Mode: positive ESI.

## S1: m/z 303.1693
(84.0809;4) = C5H10N+
(124.0757;22) = C7H10NO+
(138.0914;3)
(145.1012;2)
(180.1020;100) = C10H14NO2+
(181.1055;12)
(191.1066;4) = C12H15O2+
(209.1173;3)
(303.1691;5) = precursor
-> Best ion formula, uncertain: C17H23N2O3+. Retention 2.7 min.

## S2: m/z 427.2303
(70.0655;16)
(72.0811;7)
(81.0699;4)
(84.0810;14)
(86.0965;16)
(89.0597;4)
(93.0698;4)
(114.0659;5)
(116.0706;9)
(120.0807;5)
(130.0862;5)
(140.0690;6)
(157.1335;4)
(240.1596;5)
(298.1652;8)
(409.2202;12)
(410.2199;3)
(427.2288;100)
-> Formula candidates: C18H31N6O6+ (score 0.35, explains 93%). Mass differences fit H2O to 409.2202. Small ions: 120.0807 C8H10N+, 116.0706 C5H10NO2+, 114.0659 C4H8N3O+, 93.0698 C7H9+, 89.0597 C4H9O2+, 86.0965 C5H12N+, 84.0810 C5H10N+, 81.0699 C6H9+, 72.0811 C4H10N+, 70.0655 C4H8N+. Possible markers: 120.0807 (phenylalanine immonium), 89.0597 (polyethylene glycol unit), 86.0965 (leucine or isoleucine immonium). Retention 2.7 min.

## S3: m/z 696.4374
(73.0651;2)
(87.0442;16) = C4H7O2+
(89.0598;100) = C4H9O2+ (piece *CCOCCO)
(90.0631;4)
(131.0704;5) = C6H11O3+
(133.0860;58)
(134.0892;3)
(175.0965;3)
(177.1122;15) = C8H17O4+ (piece *CCOCCOCCOCCO)
(221.1386;2)
(447.3472;2)
-> [M+NH4]+ of C30H62O16, probably HO-PEG15-OH, OCCOCCOCCOCCOCCOCCOCCOCCOCCOCCOCCOCCOCCOCCOCCO. Class: Organooxygen compounds. Retention 2.7 min.
Ranked candidates for C30H62O16 [M+NH4]+: HO-PEG15-OH, OCCOCCOCCOCCOCCOCCOCCOCCOCCOCCOCCOCCOCCOCCOCCO, p=89%; none of these, p=11%

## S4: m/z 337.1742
(70.0655;3)
(81.0701;3)
(84.0810;5) = C5H10N+
(86.0967;3)
(93.0700;3)
(95.0856;5) = C7H11+
(105.0701;2)
(109.1012;3)
(119.0857;2)
(121.1011;3)
(124.0759;11) = C7H10NO+
(136.0757;10) = C8H10NO+
(164.0708;100) = C9H10NO2+
(165.0743;10)
(166.0857;4)
(182.0813;90) = C9H12NO3+
(183.0847;9)
(296.1508;3)
-> C17H25N2O5+; most likely C17H24N2O5 as [M+H]+. No structure assigned. This scan alone may not settle the call. Retention 2.7 min.

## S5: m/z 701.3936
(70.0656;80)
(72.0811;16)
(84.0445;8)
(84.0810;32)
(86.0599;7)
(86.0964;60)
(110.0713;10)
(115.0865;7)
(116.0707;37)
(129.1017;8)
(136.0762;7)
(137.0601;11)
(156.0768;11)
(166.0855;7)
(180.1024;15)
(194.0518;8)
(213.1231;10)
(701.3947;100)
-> Small ions: 136.0762 C8H10NO+, 116.0707 C5H10NO2+, 115.0865 C5H11N2O+, 86.0964 C5H12N+, 86.0599 C4H8NO+, 84.0810 C5H10N+, 84.0445 C4H6NO+, 72.0811 C4H10N+, 70.0656 C4H8N+. Possible markers: 86.0964 (leucine or isoleucine immonium), 84.0810 (lysine or pipecolate immonium), 70.0656 (proline immonium). Retention 2.7 min.

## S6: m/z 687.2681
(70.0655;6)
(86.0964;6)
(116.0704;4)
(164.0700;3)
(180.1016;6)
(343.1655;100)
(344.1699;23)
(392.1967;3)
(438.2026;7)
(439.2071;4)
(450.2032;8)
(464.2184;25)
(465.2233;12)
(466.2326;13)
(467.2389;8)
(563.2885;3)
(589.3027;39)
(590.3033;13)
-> Small ions: 86.0964 C5H12N+, 70.0655 C4H8N+. Retention 2.7 min.

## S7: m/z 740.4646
(73.0651;3)
(87.0442;19) = C4H7O2+
(89.0598;100) = C4H9O2+ (piece *CCOCCO)
(90.0630;3)
(117.0912;2)
(131.0703;5) = C6H11O3+
(133.0860;57)
(134.0892;3)
(175.0966;3)
(177.1122;15) = C8H17O4+ (piece *CCOCCOCCOCCO)
(447.3482;2)
-> [M+NH4]+ of C32H66O17, probably HO-PEG16-OH, OCCOCCOCCOCCOCCOCCOCCOCCOCCOCCOCCOCCOCCOCCOCCOCCO. Class: Organooxygen compounds. Retention 2.7 min.
Ranked candidates for C32H66O17 [M+NH4]+: HO-PEG16-OH, OCCOCCOCCOCCOCCOCCOCCOCCOCCOCCOCCOCCOCCOCCOCCOCCO, p=84%; none of these, p=16%

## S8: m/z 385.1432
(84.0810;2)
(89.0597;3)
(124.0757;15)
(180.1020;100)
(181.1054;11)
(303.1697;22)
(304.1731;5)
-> Formula candidates: C17H25N2O6S+ (score 0.32, explains 90%). Retention 2.7 min.

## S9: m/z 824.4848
(69.0339;12) = C4H5O+
(73.0288;5) = C3H5O2+
(73.0651;4) = C4H9O+
(83.0493;6) = C5H7O+
(87.0442;33) = C4H7O2+
(89.0598;100) = C4H9O2+
(90.0630;3)
(99.0441;19) = C5H7O2+
(111.0441;11) = C6H7O2+
(113.0597;4)
(125.0597;5) = C7H9O2+
(129.0546;4)
(131.0703;8) = C6H11O3+
(133.0860;58)
(137.0598;4) = C8H9O2+
(155.0704;14) = C8H11O3+
(173.0808;4) = C8H13O4+
(177.1122;14) = C8H17O4+
-> Best ion formula, uncertain: C36H74NO19+. Retention 2.8 min.
Ranked candidates for C36H70O19 [M+NH4]+: OCCOCCOCCOCCOCCOCCOCCOCCOC1COC2C(OCCOCCOCCOCCOCCOCCOCCO)COC12 (in silico), p=9%; OCCOCCOCCOCCOCCOCCOCCOCCOCCOC1COC2C(OCCOCCOCCOCCOCCOCCO)COC12 (in silico), p=3%; none of these, p=88%

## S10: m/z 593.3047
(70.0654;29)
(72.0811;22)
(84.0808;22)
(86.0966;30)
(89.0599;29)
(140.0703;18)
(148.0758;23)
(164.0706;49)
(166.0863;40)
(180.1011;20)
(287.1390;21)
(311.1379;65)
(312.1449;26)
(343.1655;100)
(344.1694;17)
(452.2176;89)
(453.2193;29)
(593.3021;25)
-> Small ions: 89.0599 C4H9O2+, 86.0966 C5H12N+, 84.0808 C5H10N+, 72.0811 C4H10N+, 70.0654 C4H8N+. Possible markers: 89.0599 (polyethylene glycol unit), 86.0966 (leucine or isoleucine immonium), 84.0808 (lysine or pipecolate immonium). Retention 2.8 min.

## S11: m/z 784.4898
(70.0654;2)
(73.0652;3)
(86.0966;2)
(87.0442;19) = C4H7O2+
(89.0598;100) = C4H9O2+ (piece *CCOCCO)
(90.0630;4)
(107.0704;2)
(117.0915;3)
(131.0703;5) = C6H11O3+
(133.0860;57)
(134.0894;3)
(175.0967;3)
(177.1123;15) = C8H17O4+ (piece *CCOCCOCCOCCO)
(447.3461;3)
-> [M+NH4]+ of C34H70O18, probably HO-PEG17-OH, OCCOCCOCCOCCOCCOCCOCCOCCOCCOCCOCCOCCOCCOCCOCCOCCOCCO. Class: Organooxygen compounds. Retention 2.8 min.
Ranked candidates for C34H70O18 [M+NH4]+: HO-PEG17-OH, OCCOCCOCCOCCOCCOCCOCCOCCOCCOCCOCCOCCOCCOCCOCCOCCOCCO, p=87%; none of these, p=13%

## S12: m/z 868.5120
(69.0339;10) = C4H5O+
(73.0287;5) = C3H5O2+
(73.0650;4)
(83.0493;4) = C5H7O+
(87.0442;36) = C4H7O2+
(89.0598;100) = C4H9O2+
(99.0442;17) = C5H7O2+
(111.0441;13) = C6H7O2+
(113.0598;4)
(125.0597;5) = C7H9O2+
(131.0705;7) = C6H11O3+
(133.0860;61)
(134.0893;4)
(137.0597;4) = C8H9O2+
(155.0704;13) = C8H11O3+
(173.0809;4) = C8H13O4+
(175.0966;4)
(177.1124;14) = C8H17O4+
-> Best ion formula, uncertain: C44H74N3O14+. Another ion of the same compound would help confirm this. Retention 2.8 min.

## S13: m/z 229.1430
(67.0546;9) = C5H7+
(81.0701;25) = C6H9+
(91.0543;12) = C7H7+
(97.0648;6) = C6H9O+
(105.0699;17) = C8H9+
(107.0856;8) = C8H11+
(119.0856;18) = C9H11+
(121.1012;13)
(123.1168;23) = C9H15+
(133.1013;8)
(147.1169;100) = C11H15+
(148.1202;13)
(157.1013;17) = C12H13+
(165.1275;46) = C11H17O+
(166.1308;6)
(175.1118;23) = C12H15O+
(193.1222;11) = C12H17O2+
(229.1436;94) = precursor
-> Probably FA 12:2;O2, C12H20O4, as [M+H]+. Retention 2.8 min.

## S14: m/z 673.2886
(89.0598;7)
(163.0605;6)
(204.0635;5) = C9H11NNaO3+
(205.0710;9)
(285.1595;5)
(319.1056;4)
(329.1471;7)
(343.1655;35)
(344.1731;100) = C20H23N3NaO+
(345.1768;18)
(361.1161;16)
(362.1195;4)
(393.1415;4)
(469.2552;4)
(501.1868;9)
(641.2591;10) = C33H38N4NaO8+
(642.2614;4)
(673.2885;21) = precursor
-> Best ion formula, uncertain: C34H42N4NaO9+. This scan alone may not settle the call. Retention 2.9 min.

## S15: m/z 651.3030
(89.0598;55)
(124.0759;15) = C7H10NO+
(133.0860;27)
(140.0707;39) = C7H10NO2+
(166.0864;58) = C9H12NO2+
(174.0551;20) = C10H8NO2+
(204.0653;14) = C11H10NO3+
(297.1230;25) = C17H17N2O3+
(313.1177;22) = C17H17N2O4+
(337.1181;100) = C19H17N2O4+
(338.1239;44)
(339.1335;46) = C19H19N2O4+
(369.1442;17) = C20H21N2O5+
(371.1604;21) = C20H23N2O5+
(478.1975;45) = C26H28N3O6+
(479.2015;19)
(510.2249;17)
(619.2759;24) = C33H39N4O8+
-> C34H43N4O9+; most likely C34H42N4O9 as [M+H]+. No structure assigned. Retention 2.9 min.

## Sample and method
Species: Mus musculus
MS platform: Q Exactive
Study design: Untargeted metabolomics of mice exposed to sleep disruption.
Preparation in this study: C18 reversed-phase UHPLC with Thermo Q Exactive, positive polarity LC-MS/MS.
Strain: C57BL/6N
Method: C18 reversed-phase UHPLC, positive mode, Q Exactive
Treatment: sleep disruption (group not specified)
Title: ONR MouseStudy
MassIVE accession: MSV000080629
